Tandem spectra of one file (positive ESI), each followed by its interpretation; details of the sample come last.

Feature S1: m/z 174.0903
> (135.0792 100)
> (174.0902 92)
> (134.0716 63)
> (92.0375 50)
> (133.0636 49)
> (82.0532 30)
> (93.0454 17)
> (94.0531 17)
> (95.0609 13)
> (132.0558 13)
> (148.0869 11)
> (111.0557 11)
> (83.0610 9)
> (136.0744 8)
Small ions: 134.0716 C7H8N3+, 132.0558 C7H6N3+. RT = 436 s

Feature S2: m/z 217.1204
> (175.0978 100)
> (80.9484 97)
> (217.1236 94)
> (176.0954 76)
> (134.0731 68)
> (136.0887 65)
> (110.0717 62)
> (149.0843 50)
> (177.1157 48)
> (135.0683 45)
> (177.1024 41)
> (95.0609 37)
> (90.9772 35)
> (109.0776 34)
Small ions: 110.0717 C5H8N3+, 95.0609 C5H7N2+. RT = 436 s

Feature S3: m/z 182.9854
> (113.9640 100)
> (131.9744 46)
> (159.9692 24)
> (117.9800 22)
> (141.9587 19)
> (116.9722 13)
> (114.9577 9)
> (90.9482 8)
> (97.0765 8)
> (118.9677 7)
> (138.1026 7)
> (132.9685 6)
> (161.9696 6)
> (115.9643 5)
Reads as inorganic or metal-containing ion. Estimated probability 0.80. RT = 438 s

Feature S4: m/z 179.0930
> (137.0822 100) C6H9N4+ loss of C2H2O
> (138.1025 27)
> (95.0609 26) C5H7N2+ loss of C3H4N2O
> (136.0870 26) C7H10N3+ loss of HNCO
> (179.0930 21) C8H11N4O+ precursor
> (110.0717 21) C5H8N3+ loss of C3H3NO
> (116.9722 20)
> (97.0765 16) C5H9N2+ loss of C3H2N2O
> (112.0874 16) C5H10N3+ loss of C3HNO
> (139.0979 14)
> (162.1027 14)
> (122.0715 13) C6H8N3+ loss of C2H3NO
> (111.0920 9) C6H11N2+ loss of C2N2O
> (139.9880 9)
Likely formula C8H10N4O ([M+H]+, ion C8H11N4O+). Estimated probability 0.83. RT = 438 s

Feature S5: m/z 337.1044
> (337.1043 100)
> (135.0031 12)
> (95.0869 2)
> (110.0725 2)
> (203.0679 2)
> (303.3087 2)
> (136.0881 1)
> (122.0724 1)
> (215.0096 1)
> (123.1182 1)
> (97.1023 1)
Likely formula C18H18O5 ([M+Na]+, ion C18H18NaO5+). RT = 438 s

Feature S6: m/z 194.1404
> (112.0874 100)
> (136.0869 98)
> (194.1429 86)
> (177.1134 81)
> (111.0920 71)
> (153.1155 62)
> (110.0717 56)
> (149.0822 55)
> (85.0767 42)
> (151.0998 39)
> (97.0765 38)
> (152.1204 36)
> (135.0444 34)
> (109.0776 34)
Losses from the precursor: NH3 to 177.1134, C2H7N to 149.0822. Candidate ion formulas, none certain: C9H16N5+ (68% of fragment height). Top candidate: [M+H]+ of C9H15N5. Under C9H16N5+: fragments: 149.0822 C7H9N4+, 136.0869 C7H10N3+, 112.0874 C5H10N3+, 111.0920 C6H11N2+, 110.0717 C5H8N3+, 97.0765 C5H9N2+, 85.0767 C4H9N2+. RT = 441 s

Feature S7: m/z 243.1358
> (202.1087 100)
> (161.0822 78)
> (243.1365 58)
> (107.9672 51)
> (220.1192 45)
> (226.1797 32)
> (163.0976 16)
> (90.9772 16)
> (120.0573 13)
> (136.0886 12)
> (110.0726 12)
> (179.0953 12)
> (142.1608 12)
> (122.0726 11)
Ion formula C12H15N6+; adduct and structure open. This ion alone may not settle the call. RT = 442 s

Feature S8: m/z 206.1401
> (115.9644 100)
> (206.1397 100) C10H16N5+ precursor
> (137.0822 76) C6H9N4+ loss of C4H7N
> (165.1135 64) C8H13N4+ loss of C2H3N
> (124.0872 54) C6H10N3+ loss of C4H6N2
> (164.0952 52)
> (148.0868 52) C8H10N3+ loss of C2H6N2
> (112.0873 48) C5H10N3+ loss of C5H6N2
> (189.1137 47) C10H13N4+ loss of NH3
> (133.9747 37)
> (97.0764 37) C5H9N2+ loss of C5H7N3
> (163.0998 35)
> (110.0716 35) C5H8N3+ loss of C5H8N2
> (161.0824 35) C8H9N4+ loss of C2H7N
Best ion formula, uncertain: C10H16N5+. Estimated probability 0.68. RT = 442 s

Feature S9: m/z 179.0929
> (137.0821 100) C6H9N4+ loss of C2H2O
> (138.1025 34)
> (136.0869 29) C7H10N3+ loss of HNCO
> (95.0608 27) C5H7N2+ loss of C3H4N2O
> (110.0716 25) C5H8N3+ loss of C3H3NO
> (116.9721 22)
> (97.0765 20) C5H9N2+ loss of C3H2N2O
> (112.0873 20) C5H10N3+ loss of C3HNO
> (179.0929 20) C8H11N4O+ precursor
> (139.0976 18)
> (162.1024 15)
> (122.0715 14) C6H8N3+ loss of C2H3NO
> (111.0919 13) C6H11N2+ loss of C2N2O
> (96.0561 9) C4H6N3+ loss of C4H5NO
Likely formula C8H10N4O ([M+H]+, ion C8H11N4O+). Estimated probability 0.83. RT = 445 s

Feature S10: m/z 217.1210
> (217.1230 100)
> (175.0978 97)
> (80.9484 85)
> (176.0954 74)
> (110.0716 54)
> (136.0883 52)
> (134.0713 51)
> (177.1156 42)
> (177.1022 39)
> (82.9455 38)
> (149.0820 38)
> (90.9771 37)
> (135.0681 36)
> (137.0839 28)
Small ions: 134.0713 C7H8N3+, 110.0716 C5H8N3+. RT = 445 s

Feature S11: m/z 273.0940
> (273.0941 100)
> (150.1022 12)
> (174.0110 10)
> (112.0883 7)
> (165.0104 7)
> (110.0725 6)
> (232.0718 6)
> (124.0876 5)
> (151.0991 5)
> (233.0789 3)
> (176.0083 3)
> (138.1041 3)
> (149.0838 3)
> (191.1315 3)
Small ions: 150.1022 C8H12N3+. RT = 446 s

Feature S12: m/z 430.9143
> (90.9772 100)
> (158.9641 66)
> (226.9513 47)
Likely salt cluster ion: C6H6O12Na7+. Estimated probability 0.84. RT = 447 s

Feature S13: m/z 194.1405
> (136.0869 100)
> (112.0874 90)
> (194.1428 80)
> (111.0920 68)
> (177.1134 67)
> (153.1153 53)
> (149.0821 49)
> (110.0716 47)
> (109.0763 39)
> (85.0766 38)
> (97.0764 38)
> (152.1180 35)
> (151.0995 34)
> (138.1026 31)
Losses from the precursor: NH3 to 177.1134, C2H7N to 149.0821. Candidate ion formulas, none certain: C9H16N5+ (82% of fragment height). Under C9H16N5+: peaks explained: 152.1180 C8H14N3+, 149.0821 C7H9N4+, 138.1026 C7H12N3+, 136.0869 C7H10N3+, 112.0874 C5H10N3+, 111.0920 C6H11N2+, 110.0716 C5H8N3+, 109.0763 C6H9N2+, 97.0764 C5H9N2+, 85.0766 C4H9N2+. RT = 447 s

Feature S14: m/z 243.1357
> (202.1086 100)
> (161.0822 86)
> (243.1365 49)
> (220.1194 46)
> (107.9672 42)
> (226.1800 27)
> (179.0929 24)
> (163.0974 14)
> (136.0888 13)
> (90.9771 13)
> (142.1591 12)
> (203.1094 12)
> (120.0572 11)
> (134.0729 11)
Ion formula C12H15N6+; adduct and structure open. This ion alone may not settle the call. RT = 448 s

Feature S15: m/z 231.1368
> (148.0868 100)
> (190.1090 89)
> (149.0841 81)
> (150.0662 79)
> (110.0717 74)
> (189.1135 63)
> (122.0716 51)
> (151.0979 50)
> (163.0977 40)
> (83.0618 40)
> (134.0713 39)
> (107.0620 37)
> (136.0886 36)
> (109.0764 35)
Small ions: 148.0868 C8H10N3+, 134.0713 C7H8N3+, 122.0716 C6H8N3+, 109.0764 C6H9N2+. RT = 448 s

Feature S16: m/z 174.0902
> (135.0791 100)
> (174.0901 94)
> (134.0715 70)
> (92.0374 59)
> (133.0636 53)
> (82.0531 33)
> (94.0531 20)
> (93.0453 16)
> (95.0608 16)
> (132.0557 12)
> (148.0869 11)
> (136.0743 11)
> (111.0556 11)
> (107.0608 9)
Small ions: 134.0715 C7H8N3+, 132.0557 C7H6N3+, 107.0608 C6H7N2+. RT = 449 s

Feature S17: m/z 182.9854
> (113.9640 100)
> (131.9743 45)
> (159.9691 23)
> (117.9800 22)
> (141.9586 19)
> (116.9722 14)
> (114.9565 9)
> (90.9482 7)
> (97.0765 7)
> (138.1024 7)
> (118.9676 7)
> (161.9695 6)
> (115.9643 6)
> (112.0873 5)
Reads as inorganic or metal-containing ion. Estimated probability 0.80. RT = 450 s

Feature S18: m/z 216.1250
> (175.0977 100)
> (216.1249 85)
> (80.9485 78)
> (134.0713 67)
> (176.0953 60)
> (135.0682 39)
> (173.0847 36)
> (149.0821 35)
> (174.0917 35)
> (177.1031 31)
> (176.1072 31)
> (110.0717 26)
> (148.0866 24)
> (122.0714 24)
Best ion formula, uncertain: C11H14N5+. The call may need more than this one scan. RT = 450 s

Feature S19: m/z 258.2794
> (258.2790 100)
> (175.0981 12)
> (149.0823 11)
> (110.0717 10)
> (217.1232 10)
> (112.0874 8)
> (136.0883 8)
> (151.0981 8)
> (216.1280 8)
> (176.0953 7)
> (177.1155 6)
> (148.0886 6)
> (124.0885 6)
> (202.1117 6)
No confident match or formula. RT = 450 s

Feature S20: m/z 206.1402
> (206.1398 100) C10H16N5+ precursor
> (115.9644 96)
> (137.0821 77) C6H9N4+ loss of C4H7N
> (165.1156 65)
> (164.0953 53)
> (163.0977 53) C8H11N4+ loss of C2H5N
> (112.0874 52) C5H10N3+ loss of C5H6N2
> (189.1133 51) C10H13N4+ loss of NH3
> (124.0872 47) C6H10N3+ loss of C4H6N2
> (148.0867 46) C8H10N3+ loss of C2H6N2
> (109.0765 40) C6H9N2+ loss of C4H7N3
> (110.0716 39) C5H8N3+ loss of C5H8N2
> (161.0820 39) C8H9N4+ loss of C2H7N
> (179.0929 35)
Best ion formula, uncertain: C10H16N5+. Estimated probability 0.68. RT = 454 s

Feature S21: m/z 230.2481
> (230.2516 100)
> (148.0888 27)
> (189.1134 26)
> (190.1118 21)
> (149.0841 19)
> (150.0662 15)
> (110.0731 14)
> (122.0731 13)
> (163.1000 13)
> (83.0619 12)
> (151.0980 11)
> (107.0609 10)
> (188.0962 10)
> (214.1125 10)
Unassigned. RT = 454 s

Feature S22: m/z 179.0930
> (137.0821 100) C6H9N4+ loss of C2H2O
> (136.0869 26) C7H10N3+ loss of HNCO
> (95.0608 26) C5H7N2+ loss of C3H4N2O
> (110.0716 25) C5H8N3+ loss of C3H3NO
> (138.1024 24)
> (112.0873 18) C5H10N3+ loss of C3HNO
> (179.0929 18) C8H11N4O+ precursor
> (116.9722 17)
> (97.0765 16) C5H9N2+ loss of C3H2N2O
> (139.0977 14)
> (122.0715 14) C6H8N3+ loss of C2H3NO
> (162.1024 13)
> (111.0919 10) C6H11N2+ loss of C2N2O
> (161.0821 9) C8H9N4+ loss of H2O
Likely formula C8H10N4O ([M+H]+, ion C8H11N4O+). Estimated probability 0.83. RT = 455 s

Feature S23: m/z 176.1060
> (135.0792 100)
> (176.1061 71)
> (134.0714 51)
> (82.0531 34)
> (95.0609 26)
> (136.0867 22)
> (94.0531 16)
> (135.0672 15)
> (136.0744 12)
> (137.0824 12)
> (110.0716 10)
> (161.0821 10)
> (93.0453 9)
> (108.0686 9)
Small ions: 137.0824 C6H9N4+, 136.0867 C7H10N3+, 134.0714 C7H8N3+, 110.0716 C5H8N3+. RT = 455 s

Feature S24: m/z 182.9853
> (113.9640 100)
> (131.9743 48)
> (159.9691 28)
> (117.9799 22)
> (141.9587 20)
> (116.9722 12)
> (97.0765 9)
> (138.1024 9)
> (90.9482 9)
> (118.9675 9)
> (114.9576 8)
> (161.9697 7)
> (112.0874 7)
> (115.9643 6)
Reads as inorganic or metal-containing ion. Estimated probability 0.80. RT = 456 s

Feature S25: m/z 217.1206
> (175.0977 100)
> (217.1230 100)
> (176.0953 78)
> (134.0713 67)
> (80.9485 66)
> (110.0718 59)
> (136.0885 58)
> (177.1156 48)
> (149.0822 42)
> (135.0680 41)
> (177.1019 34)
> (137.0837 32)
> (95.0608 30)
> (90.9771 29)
Small ions: 134.0713 C7H8N3+, 95.0608 C5H7N2+. RT = 456 s

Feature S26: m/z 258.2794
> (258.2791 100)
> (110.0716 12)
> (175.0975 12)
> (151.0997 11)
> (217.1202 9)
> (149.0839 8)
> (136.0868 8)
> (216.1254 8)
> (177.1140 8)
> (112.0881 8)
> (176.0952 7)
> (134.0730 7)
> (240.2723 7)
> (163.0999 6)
Reads as inorganic or metal-containing ion. This scan alone may not settle the call. Estimated probability 0.78. RT = 457 s

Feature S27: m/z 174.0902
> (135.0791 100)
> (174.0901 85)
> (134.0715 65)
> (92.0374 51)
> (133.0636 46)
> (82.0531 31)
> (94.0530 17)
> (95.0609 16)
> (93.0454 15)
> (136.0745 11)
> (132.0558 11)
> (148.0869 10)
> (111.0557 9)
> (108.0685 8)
Small ions: 134.0715 C7H8N3+, 132.0558 C7H6N3+. RT = 457 s

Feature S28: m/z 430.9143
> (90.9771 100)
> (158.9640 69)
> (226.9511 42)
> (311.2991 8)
Likely salt cluster ion: C6H6O12Na7+. Estimated probability 0.84. RT = 459 s

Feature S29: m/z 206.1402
> (206.1397 100) C10H16N5+ precursor
> (115.9643 92)
> (137.0822 76) C6H9N4+ loss of C4H7N
> (148.0869 58) C8H10N3+ loss of C2H6N2
> (165.1134 56) C8H13N4+ loss of C2H3N
> (112.0873 50) C5H10N3+ loss of C5H6N2
> (124.0872 47) C6H10N3+ loss of C4H6N2
> (164.0952 45)
> (189.1134 45) C10H13N4+ loss of NH3
> (163.0976 39) C8H11N4+ loss of C2H5N
> (110.0716 35) C5H8N3+ loss of C5H8N2
> (133.9747 33)
> (97.0765 33) C5H9N2+ loss of C5H7N3
> (161.0822 33) C8H9N4+ loss of C2H7N
Best ion formula, uncertain: C10H16N5+. Estimated probability 0.68. RT = 460 s

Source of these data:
Sample origin: Homo sapiens
MS platform: Q Exactive
Preparation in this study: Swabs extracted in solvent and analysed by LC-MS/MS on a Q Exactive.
This injection: material: skin swab; area: left
Dataset: MS Group 3 through 3
Tags: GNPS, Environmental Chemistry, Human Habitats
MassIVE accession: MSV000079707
